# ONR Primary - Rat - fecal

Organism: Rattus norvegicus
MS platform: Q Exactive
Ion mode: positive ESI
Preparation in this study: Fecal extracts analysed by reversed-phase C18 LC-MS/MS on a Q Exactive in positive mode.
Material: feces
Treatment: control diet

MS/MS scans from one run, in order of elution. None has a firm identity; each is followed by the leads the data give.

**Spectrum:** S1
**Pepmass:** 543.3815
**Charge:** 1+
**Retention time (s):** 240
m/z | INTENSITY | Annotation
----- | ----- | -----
90.038 | 96 | C3H8NS+
98.060 | 26 | 
108.048 | 999 | C3H10NOS+
161.132 | 32 | 
173.134 | 28 | 
188.076 | 20 | 
336.976 | 23 | 
337.252 | 35 | 
380.295 | 42 | C26H38NO+ (C3H17NO4S lost)
398.305 | 329 | C26H40NO2+ (C3H15NO3S lost)
399.312 | 43 | C23H43O5+ (C6H12N2S lost)
416.318 | 285 | 
417.320 | 22 | 
434.328 | 285 | 
435.330 | 31 | 
444.294 | 118 | C27H42NO2S+ (C2H13NO3 lost)
462.304 | 375 | C27H44NO3S+ (C2H11NO2 lost)
463.312 | 29 | 
466.294 | 33 | 
480.313 | 216 | C27H46NO4S+ (C2H9NO lost)
481.317 | 27 | 
498.327 | 214 | C27H48NO5S+ (C2H7N lost)
499.328 | 34 | 
502.265 | 23 | 
516.203 | 22 | 
Interpretation: Best ion formula, uncertain: C29H55N2O5S+.

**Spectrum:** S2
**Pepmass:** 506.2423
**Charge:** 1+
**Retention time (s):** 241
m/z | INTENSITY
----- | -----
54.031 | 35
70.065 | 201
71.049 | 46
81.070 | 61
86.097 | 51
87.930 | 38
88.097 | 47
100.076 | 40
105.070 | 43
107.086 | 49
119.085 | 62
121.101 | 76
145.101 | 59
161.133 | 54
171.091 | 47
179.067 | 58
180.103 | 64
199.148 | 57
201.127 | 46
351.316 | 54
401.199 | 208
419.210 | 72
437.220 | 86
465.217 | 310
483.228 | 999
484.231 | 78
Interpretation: Fragments with one fitting formula: 161.133 C12H17+, 145.101 C11H13+, 121.101 C9H13+, 119.085 C9H11+, 86.097 C5H12N+, 81.070 C6H9+, 70.065 C4H8N+. Commonly read as 70.065 (proline immonium), though other structures fit.

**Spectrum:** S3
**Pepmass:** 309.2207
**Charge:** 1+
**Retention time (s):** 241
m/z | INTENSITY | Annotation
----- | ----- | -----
67.055 | 45 | C5H7+
81.070 | 53 | C6H9+
93.070 | 37 | C7H9+
95.086 | 44 | C7H11+
99.081 | 33 | C6H11O+
105.070 | 61 | C8H9+
109.065 | 33 | C7H9O+
109.101 | 59 | C8H13+
131.086 | 54 | C10H11+ (C12H18O lost)
135.080 | 34 | C9H11O+ (C13H18 lost)
157.101 | 41 | C12H13+ (C10H16O lost)
159.117 | 48 | C12H15+ (C10H14O lost)
185.133 | 57 | C14H17+ (C8H12O lost)
193.122 | 46 | 
199.148 | 38 | C15H19+ (C7H10O lost)
208.125 | 33 | C16H16+•
211.149 | 40 | C16H19+ (C6H10O lost)
213.164 | 35 | C16H21+ (C6H8O lost)
222.114 | 46 | 
225.164 | 36 | C17H21+ (C5H8O lost)
235.148 | 55 | C18H19+ (C4H10O lost)
249.162 | 39 | 
251.181 | 135 | C19H23+ (C3H6O lost)
253.195 | 55 | C19H25+ (C3H4O lost)
263.082 | 45 | 
281.226 | 131 | C21H29+ (CO lost)
291.214 | 226 | 
309.222 | 999 | C22H29O+ (precursor)
Interpretation: Best ion formula, uncertain: C22H29O+.

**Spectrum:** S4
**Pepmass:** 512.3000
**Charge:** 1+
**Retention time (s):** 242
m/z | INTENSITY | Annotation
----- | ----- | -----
59.074 | 25 | 
62.075 | 29 | 
81.070 | 36 | 
93.070 | 51 | C7H9+
95.086 | 35 | 
109.101 | 37 | 
122.027 | 73 | C3H8NO2S+
124.043 | 999 | C3H10NO2S+
127.121 | 27 | 
133.102 | 47 | C10H13+
137.908 | 28 | 
145.102 | 42 | C11H13+
159.117 | 50 | C12H15+
173.133 | 56 | C13H17+
175.111 | 35 | 
199.147 | 42 | C15H19+
206.084 | 181 | C8H16NO3S+
209.133 | 45 | C16H17+
227.143 | 44 | C16H19O+
253.158 | 40 | C18H21O+
261.164 | 42 | C20H21+
335.237 | 303 | C24H31O+ (C3H15NO5S lost)
353.249 | 63 | C24H33O2+ (C3H13NO4S lost)
402.784 | 31 | 
455.026 | 35 | 
458.270 | 44 | 
476.284 | 64 | C27H42NO4S+ (2 H2O lost)
Interpretation: Best ion formula, uncertain: C27H46NO6S+.

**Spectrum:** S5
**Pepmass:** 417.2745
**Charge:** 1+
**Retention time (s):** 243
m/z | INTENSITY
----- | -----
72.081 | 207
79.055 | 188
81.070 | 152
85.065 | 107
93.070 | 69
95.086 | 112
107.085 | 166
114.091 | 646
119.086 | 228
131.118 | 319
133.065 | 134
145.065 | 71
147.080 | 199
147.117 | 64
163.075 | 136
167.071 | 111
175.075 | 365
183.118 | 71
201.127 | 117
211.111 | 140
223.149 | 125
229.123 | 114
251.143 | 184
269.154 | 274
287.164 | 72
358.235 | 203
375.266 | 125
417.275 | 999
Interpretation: Fragments with one fitting formula: 147.117 C11H15+, 119.086 C9H11+, 114.091 C6H12NO+, 107.085 C8H11+, 95.086 C7H11+, 93.070 C7H9+, 85.065 C5H9O+, 81.070 C6H9+, 79.055 C6H7+, 72.081 C4H10N+. Ranked ion formulas (unconfirmed): C24H37N2O4+ (score 0.49, explains 86%).

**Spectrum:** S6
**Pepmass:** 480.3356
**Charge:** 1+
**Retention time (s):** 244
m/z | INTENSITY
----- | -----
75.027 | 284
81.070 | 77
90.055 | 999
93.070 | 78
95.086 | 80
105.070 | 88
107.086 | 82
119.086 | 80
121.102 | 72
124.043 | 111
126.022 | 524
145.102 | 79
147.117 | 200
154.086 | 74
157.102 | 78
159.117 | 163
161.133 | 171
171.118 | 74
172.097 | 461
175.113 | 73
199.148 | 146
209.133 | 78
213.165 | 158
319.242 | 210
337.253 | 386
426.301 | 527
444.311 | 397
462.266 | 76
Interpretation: Fragments with one fitting formula: 172.097 C8H14NO3+, 161.133 C12H17+, 159.117 C12H15+, 157.102 C12H13+, 154.086 C8H12NO2+, 147.117 C11H15+, 145.102 C11H13+, 121.102 C9H13+, 119.086 C9H11+, 107.086 C8H11+, 105.070 C8H9+, 95.086 C7H11+, 93.070 C7H9+, 90.055 C3H8NO2+, 81.070 C6H9+.

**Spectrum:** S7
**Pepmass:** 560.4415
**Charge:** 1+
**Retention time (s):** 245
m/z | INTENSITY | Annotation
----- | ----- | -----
54.059 | 17 | 
72.081 | 20 | C4H10N+
100.076 | 177 | C5H10NO+
112.076 | 225 | C6H10NO+
114.091 | 29 | C6H12NO+
116.070 | 37 | C5H10NO2+
266.287 | 22 | 
278.976 | 21 | 
281.061 | 18 | 
309.378 | 21 | 
381.434 | 19 | 
412.320 | 63 | C27H42NO2+ (C6H16N2O2 lost)
416.898 | 20 | 
430.332 | 416 | C27H44NO3+ (C6H14N2O lost)
431.335 | 30 | 
542.430 | 25 | C33H56N3O3+ (H2O lost)
560.442 | 999 | C33H58N3O4+ (precursor)
Interpretation: Ion C33H58N3O4+, likely [M+H]+ of C33H57N3O4; structure open.
Ranked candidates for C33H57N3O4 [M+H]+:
- CC(=O)NCCCCNCCCNC(=O)CC=C(C)C1CCC2C3C(O)CC4CC(O)CCC4(C)C3CCC12C (in silico) (17%)
- not listed (83%)

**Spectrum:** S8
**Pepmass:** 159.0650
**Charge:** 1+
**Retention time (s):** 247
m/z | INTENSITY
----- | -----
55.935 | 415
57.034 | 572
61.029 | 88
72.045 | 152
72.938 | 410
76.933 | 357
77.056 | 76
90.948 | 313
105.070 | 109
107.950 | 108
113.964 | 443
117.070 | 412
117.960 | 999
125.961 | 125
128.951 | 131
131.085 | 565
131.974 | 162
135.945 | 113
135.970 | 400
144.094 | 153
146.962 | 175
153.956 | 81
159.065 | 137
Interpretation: Best ion formula, uncertain: C7H11O4+. A better scan would help confirm this.

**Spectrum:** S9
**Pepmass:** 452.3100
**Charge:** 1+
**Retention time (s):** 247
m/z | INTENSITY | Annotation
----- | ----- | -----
50.066 | 52 | 
55.055 | 75 | C4H7+
67.055 | 64 | C5H7+
93.070 | 64 | C7H9+
95.086 | 109 | C7H11+
105.070 | 77 | C8H9+
107.086 | 105 | C8H11+
109.101 | 270 | C8H13+
110.072 | 593 | C5H8N3+
119.086 | 87 | C9H11+
121.101 | 126 | C9H13+
133.101 | 63 | C10H13+
135.117 | 75 | C10H15+
145.101 | 87 | C11H13+
147.117 | 78 | C11H15+
156.077 | 328 | C6H10N3O2+
159.117 | 242 | C12H15+
199.148 | 66 | C15H19+
199.899 | 63 | 
211.149 | 74 | 
255.210 | 84 | C19H27+ (C5H15N3O5 lost)
292.256 | 75 | 
320.851 | 90 | 
335.212 | 76 | C22H27N2O+ (C2H15NO4 lost)
406.305 | 290 | C23H40N3O3+ (CH2O2 lost)
452.312 | 999 | C24H42N3O5+ (precursor)
Interpretation: Best ion formula, uncertain: C24H42N3O5+. A better scan would help confirm this.
Ranked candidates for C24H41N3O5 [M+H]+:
- O=C(O)CCCCCCCCCCCCCCCCC(=O)NC(Cc1cnc[nH]1)C(=O)O (in silico) (7%)
- O=C(CCCCCCCC1OC1CCCCCCCCO)NC(Cc1cnc[nH]1)C(=O)O (in silico) (4%)
- not listed (89%)

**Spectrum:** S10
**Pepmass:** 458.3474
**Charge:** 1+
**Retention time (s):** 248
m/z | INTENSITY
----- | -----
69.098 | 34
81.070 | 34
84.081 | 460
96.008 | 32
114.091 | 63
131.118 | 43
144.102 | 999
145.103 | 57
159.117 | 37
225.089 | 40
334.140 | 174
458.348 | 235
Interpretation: Ranked ion formulas (unconfirmed): C25H48NO6+ (score 0.73, explains 67%). Assuming C25H48NO6+: fragments: 144.102 C7H14NO2+, 114.091 C6H12NO+, 84.081 C5H10N+.

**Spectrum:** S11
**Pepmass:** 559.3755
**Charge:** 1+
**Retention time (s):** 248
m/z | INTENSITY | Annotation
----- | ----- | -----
95.086 | 57 | C7H11+
124.043 | 999 | C3H10NO2S+
148.103 | 48 | 
159.117 | 57 | C12H15+
206.085 | 238 | C8H16NO3S+
262.286 | 41 | 
337.253 | 205 | C16H37N2O3S+
460.285 | 78 | 
478.299 | 63 | C27H44NO4S+ (C2H11NO2 lost)
496.305 | 92 | 
Interpretation: Best ion formula, uncertain: C29H55N2O6S+. Class: Steroids and steroid derivatives.

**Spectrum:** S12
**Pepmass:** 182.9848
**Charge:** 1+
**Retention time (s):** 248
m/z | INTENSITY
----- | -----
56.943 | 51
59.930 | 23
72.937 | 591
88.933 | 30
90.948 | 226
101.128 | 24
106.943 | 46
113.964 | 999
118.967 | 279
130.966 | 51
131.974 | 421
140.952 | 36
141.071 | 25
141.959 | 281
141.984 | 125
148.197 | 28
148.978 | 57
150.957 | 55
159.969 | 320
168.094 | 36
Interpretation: Likely inorganic or metal-containing ion.

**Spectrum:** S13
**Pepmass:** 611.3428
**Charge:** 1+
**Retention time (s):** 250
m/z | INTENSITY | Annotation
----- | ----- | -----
68.908 | 23 | 
89.042 | 22 | 
124.076 | 107 | C7H10NO+
126.055 | 33 | 
138.161 | 24 | 
144.066 | 29 | 
180.102 | 999 | C10H14NO2+
181.105 | 106 | 
223.742 | 22 | 
303.170 | 369 | C17H23N2O3+
304.173 | 55 | 
361.175 | 30 | 
473.935 | 29 | 
538.607 | 25 | 
Interpretation: Best ion formula, uncertain: C33H47N4O7+. Class: Tetrapyrroles and derivatives.

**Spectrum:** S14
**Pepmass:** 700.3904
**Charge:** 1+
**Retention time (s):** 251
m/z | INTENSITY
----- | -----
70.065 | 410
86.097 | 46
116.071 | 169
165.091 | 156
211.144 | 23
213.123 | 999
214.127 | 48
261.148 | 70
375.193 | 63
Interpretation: Fragments with one fitting formula: 116.071 C5H10NO2+, 70.065 C4H8N+. Commonly read as 70.065 (proline immonium), though other structures fit.

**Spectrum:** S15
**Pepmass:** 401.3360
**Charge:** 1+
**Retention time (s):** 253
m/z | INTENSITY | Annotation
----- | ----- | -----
55.055 | 128 | C4H7+
67.055 | 116 | C5H7+
72.081 | 671 | C4H10N+
73.065 | 108 | C4H9O+
79.055 | 79 | C6H7+
81.070 | 281 | C6H9+
93.070 | 277 | C7H9+
95.085 | 324 | C7H11+
97.101 | 161 | C7H13+
107.086 | 364 | C8H11+
109.101 | 138 | C8H13+
121.101 | 320 | C9H13+
125.096 | 159 | C8H13O+
131.086 | 107 | C10H11+
133.101 | 108 | C10H13+
145.101 | 111 | C11H13+
147.118 | 105 | C11H15+
149.097 | 111 | C10H13O+
168.831 | 79 | 
189.112 | 115 | C9H17O4+
201.089 | 79 | 
225.164 | 80 | 
243.176 | 78 | 
348.287 | 100 | 
365.319 | 80 | 
366.301 | 355 | C22H40NO3+ (H2O + NH3 lost)
383.329 | 168 | C22H43N2O3+ (H2O lost)
401.338 | 999 | C22H45N2O4+ (precursor)
Interpretation: Ion C22H45N2O4+, likely [M+H]+ of C22H44N2O4; structure open. A better scan would help confirm this.

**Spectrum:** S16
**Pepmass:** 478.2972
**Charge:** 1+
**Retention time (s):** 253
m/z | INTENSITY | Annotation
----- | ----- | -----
81.070 | 73 | C6H9+
95.086 | 105 | C7H11+
105.070 | 63 | C8H9+
107.086 | 70 | C8H11+
109.101 | 59 | C8H13+
121.102 | 63 | C9H13+
124.043 | 999 | C3H10NO2S+
131.085 | 52 | C10H11+
133.101 | 53 | C10H13+
145.101 | 67 | C11H13+
147.117 | 98 | C11H15+
157.101 | 62 | C12H13+
159.117 | 142 | C12H15+
161.132 | 131 | C12H17+
173.133 | 81 | C13H17+
175.148 | 54 | C13H19+
197.132 | 52 | 
199.148 | 90 | C15H19+
206.085 | 64 | C8H16NO3S+
209.132 | 58 | C16H17+
213.164 | 67 | C16H21+
307.241 | 79 | C23H31+ (C4H13NO4S lost)
319.242 | 144 | C24H31+ (C3H13NO4S lost)
325.253 | 66 | C23H33O+ (C4H11NO3S lost)
335.236 | 57 | C24H31O+ (C3H13NO3S lost)
337.252 | 296 | C24H33O+ (C3H11NO3S lost)
460.292 | 119 | 
478.301 | 140 | C27H44NO4S+ (precursor)
Interpretation: Best ion formula, uncertain: C27H44NO4S+. A better scan would help confirm this.

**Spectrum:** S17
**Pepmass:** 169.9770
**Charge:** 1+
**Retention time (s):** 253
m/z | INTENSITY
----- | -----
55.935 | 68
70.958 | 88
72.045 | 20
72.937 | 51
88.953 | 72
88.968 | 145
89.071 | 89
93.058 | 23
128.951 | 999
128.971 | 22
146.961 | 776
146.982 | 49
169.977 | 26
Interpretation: Likely inorganic or metal-containing ion.

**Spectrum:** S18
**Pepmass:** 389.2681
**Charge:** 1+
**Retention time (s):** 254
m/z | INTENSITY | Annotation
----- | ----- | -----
81.070 | 178 | C6H9+
95.085 | 299 | C7H11+
105.070 | 134 | C8H9+
107.085 | 167 | C8H11+
119.086 | 105 | C9H11+
121.101 | 133 | C9H13+
123.081 | 100 | C8H11O+
131.085 | 98 | C10H11+
133.101 | 162 | C10H13+
135.117 | 135 | C10H15+
145.101 | 157 | C11H13+
147.117 | 129 | C11H15+
157.101 | 230 | C12H13+
159.117 | 257 | C12H15+
173.133 | 130 | C13H17+
175.112 | 158 | C12H15O+
185.132 | 113 | C14H17+
197.133 | 105 | C15H17+ (C9H20O4 lost)
199.148 | 121 | C15H19+ (C9H18O4 lost)
211.148 | 183 | C16H19+ (C8H18O4 lost)
213.164 | 129 | C16H21+ (C8H16O4 lost)
317.226 | 174 | C24H29+ (H8O4 lost)
335.236 | 343 | C24H31O+ (3 H2O lost)
353.248 | 999 | C24H33O2+ (2 H2O lost)
354.251 | 131 | 
371.258 | 851 | C24H35O3+ (H2O lost)
372.261 | 132 | 
389.270 | 339 | C24H37O4+ (precursor)
Interpretation: [M+H-2H2O]+ of C24H40O6; probably CC(CCC(=O)O)C1CCC2C3C(O)C(O)C4CC(O)CCC4(C)C3CC(O)C12C or a near isomer. Class: Steroids and steroid derivatives.
Ranked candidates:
- 3beta,7alpha,12alpha-Trihydroxychol-5-en-24-oic Acid, CC(CCC(=O)O)C1CCC2C3C(O)C=C4CC(O)CCC4(C)C3CC(O)C12C as [M+H-H2O]+ (11%)
- CC(CCC(=O)O)C1CCC2C3C(O)C(O)C4CC(O)CCC4(C)C3CC(O)C12C as [M+H-2H2O]+ (5%)
- CC(CCC(=O)O)C1CCC2C3C(=O)C(O)C4CC(O)CCC4(C)C3CCC12C as [M+H-H2O]+ (4%)
- not listed (80%)

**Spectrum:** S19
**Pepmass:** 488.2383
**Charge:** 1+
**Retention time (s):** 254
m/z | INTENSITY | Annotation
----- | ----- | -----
81.070 | 227 | C6H9+
86.096 | 453 | C5H12N+
95.086 | 102 | C7H11+
107.085 | 141 | C8H11+
119.086 | 62 | C9H11+
120.081 | 221 | C8H10N+
121.102 | 128 | C9H13+
133.061 | 130 | C4H9N2O3+
135.116 | 87 | C10H15+
138.055 | 118 | C7H8NO2+
145.102 | 63 | C11H13+
154.086 | 455 | C8H12NO2+
159.117 | 94 | C12H15+
166.086 | 77 | C9H12NO2+
173.133 | 104 | C13H17+
177.128 | 60 | C12H17O+
182.081 | 999 | C9H12NO3+
185.133 | 60 | C14H17+
210.076 | 235 | C10H12NO4+
233.130 | 77 | 
249.160 | 225 | C14H21N2O2+
267.170 | 103 | C14H23N2O3+
295.138 | 79 | 
295.166 | 910 | C15H23N2O4+ (C10H11NO3 lost)
323.160 | 92 | C16H23N2O5+ (C9H11NO2 lost)
349.355 | 75 | 
361.854 | 68 | 
447.269 | 357 | 
Interpretation: Best ion formula, uncertain: C25H34N3O7+.
